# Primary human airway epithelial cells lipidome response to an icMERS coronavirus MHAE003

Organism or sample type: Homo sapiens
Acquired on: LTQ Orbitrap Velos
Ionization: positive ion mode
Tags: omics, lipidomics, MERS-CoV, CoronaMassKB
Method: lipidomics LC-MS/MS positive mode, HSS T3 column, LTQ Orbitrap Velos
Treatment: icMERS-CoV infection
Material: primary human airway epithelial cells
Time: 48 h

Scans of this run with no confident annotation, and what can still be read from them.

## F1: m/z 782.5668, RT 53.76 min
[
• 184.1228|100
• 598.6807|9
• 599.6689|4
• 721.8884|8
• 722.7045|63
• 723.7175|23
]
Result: Best ion formula, uncertain: C44H81NO8P+. This scan alone may not settle the call. Much of the strong signal is not assigned to this ion.

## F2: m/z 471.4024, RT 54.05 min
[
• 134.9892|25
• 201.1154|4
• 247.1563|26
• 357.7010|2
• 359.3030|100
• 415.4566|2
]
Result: Best ion formula, uncertain: C28H55O5+. This scan alone may not settle the call. Much of the strong signal is not assigned to this ion.

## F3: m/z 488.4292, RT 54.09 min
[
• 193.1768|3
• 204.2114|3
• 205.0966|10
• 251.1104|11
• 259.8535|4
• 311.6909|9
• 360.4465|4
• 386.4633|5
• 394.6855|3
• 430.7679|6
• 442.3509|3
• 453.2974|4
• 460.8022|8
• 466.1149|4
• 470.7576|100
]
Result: Best ion formula, uncertain: C28H58NO5+. Another ion of the same compound would help confirm this.

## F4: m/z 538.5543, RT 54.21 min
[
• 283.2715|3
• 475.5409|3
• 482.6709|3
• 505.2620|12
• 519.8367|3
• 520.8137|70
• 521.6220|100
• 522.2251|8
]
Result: The ion is C35H72NO2+. This scan alone may not settle the call.

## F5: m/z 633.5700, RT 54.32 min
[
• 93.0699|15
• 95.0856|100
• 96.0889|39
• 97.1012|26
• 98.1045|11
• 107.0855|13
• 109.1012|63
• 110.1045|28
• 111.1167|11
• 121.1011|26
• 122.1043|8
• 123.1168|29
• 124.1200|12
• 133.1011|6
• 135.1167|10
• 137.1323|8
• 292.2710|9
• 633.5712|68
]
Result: Fragments with one fitting formula: 137.1323 C10H17+, 135.1167 C10H15+, 133.1011 C10H13+, 123.1168 C9H15+, 121.1011 C9H13+, 111.1167 C8H15+, 109.1012 C8H13+, 107.0855 C8H11+, 97.1012 C7H13+, 95.0856 C7H11+, 93.0699 C7H9+.

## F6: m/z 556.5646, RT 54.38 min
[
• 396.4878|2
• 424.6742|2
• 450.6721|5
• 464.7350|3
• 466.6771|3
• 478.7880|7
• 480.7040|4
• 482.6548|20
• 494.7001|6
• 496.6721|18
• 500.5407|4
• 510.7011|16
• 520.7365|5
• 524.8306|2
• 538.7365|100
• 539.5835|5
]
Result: Best ion formula, uncertain: C35H74NO3+. This scan alone may not settle the call. Much of the strong signal is not assigned to this ion.

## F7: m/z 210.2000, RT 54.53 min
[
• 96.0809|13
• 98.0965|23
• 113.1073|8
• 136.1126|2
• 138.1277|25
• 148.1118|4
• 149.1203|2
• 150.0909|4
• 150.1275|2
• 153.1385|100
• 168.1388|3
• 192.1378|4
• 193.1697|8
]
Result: No confident match or formula.

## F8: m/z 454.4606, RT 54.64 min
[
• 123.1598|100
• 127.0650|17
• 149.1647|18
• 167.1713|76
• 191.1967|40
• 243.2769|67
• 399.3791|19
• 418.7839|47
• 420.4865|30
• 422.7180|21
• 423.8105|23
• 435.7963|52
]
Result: The ion is C29H60NO2+. This scan alone may not settle the call. Much of the strong signal is not assigned to this ion.

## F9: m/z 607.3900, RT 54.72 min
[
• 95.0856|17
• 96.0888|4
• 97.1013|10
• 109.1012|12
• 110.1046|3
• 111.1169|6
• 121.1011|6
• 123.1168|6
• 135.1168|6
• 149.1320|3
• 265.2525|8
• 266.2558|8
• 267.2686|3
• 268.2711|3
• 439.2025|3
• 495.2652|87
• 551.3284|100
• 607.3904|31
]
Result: C38H56O4P+; most likely C38H55O4P as [M+H]+. No structure assigned. Estimated probability 0.81.
Fragment ions: 607.3904 C38H56O4P+ (precursor); 551.3284 C34H48O4P+; 495.2652 C30H40O4P+; 265.2525 C18H33O+; 135.1168 C10H15+; 123.1168 C9H15+; 121.1011 C9H13+; 111.1169 C8H15+; 109.1012 C8H13+; 97.1013 C7H13+; 95.0856 C7H11+
Ranked candidates for C38H55O4P [M+H]+: CC(C)(C)c1ccc(OP(=O)(Oc2ccc(C(C)(C)C)cc2C(C)(C)C)Oc2ccc(C(C)(C)C)cc2C(C)(C)C)cc1 (in silico) (0.15); (2-tert-butylphenyl) bis(2,4-ditert-butylphenyl) phosphate, CC(C)(C)c1ccc(OP(=O)(Oc2ccccc2C(C)(C)C)Oc2ccc(C(C)(C)C)cc2C(C)(C)C)c(C(C)(C)C)c1 (0.06); other (0.79)

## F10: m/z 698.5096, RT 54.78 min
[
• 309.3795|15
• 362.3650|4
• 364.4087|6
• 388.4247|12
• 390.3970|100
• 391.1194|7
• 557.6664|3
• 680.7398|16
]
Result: The ion is C39H73NO7P+. This scan alone may not settle the call.

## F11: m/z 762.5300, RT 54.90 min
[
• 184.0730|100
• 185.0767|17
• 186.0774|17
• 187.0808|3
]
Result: C40H77NO10P+; most likely C40H76NO10P as [M+H]+. No structure assigned. Class: Glycerophospholipids. Estimated probability 0.97.
Fragment ions: 184.0730 C5H15NO4P+

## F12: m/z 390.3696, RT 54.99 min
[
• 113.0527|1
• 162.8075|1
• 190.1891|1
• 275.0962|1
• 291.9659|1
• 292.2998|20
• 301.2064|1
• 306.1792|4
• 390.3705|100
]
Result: Tentative formulas, best first: C26H48NO+ 0.11.

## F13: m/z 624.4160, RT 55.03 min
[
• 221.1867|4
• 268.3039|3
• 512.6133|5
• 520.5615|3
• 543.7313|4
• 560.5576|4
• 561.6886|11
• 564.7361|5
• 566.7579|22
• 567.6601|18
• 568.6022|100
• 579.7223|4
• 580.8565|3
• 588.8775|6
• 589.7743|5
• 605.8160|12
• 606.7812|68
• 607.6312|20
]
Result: Best ion formula, uncertain: C38H59NO4P+. Another ion of the same compound would help confirm this.

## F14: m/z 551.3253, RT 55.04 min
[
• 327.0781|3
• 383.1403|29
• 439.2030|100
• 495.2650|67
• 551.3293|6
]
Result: Tentatively bis(2,4-ditert-butylphenyl) phenyl phosphate, CC(C)(C)c1ccc(OP(=O)(Oc2ccccc2)Oc2ccc(C(C)(C)C)cc2C(C)(C)C)c(C(C)(C)C)c1 or a related isomer (C34H47O4P, [M+H]+). Class: Organic phosphoric acids and derivatives. Estimated probability 0.52.
Fragment ions: 551.3293 C34H48O4P+ (precursor); 495.2650 C30H40O4P+; 439.2030 C26H32O4P+; 383.1403 C22H24O4P+
Ranked candidates for C34H47O4P [M+H]+: bis(2,4-ditert-butylphenyl) phenyl phosphate, CC(C)(C)c1ccc(OP(=O)(Oc2ccccc2)Oc2ccc(C(C)(C)C)cc2C(C)(C)C)c(C(C)(C)C)c1 (0.34); other (0.66)

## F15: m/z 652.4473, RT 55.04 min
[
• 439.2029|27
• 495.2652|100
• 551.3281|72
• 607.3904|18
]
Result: Tentative formulas, best first: C40H63NO4P+ 0.08. Precursor loses C2H7N to 607.3904.
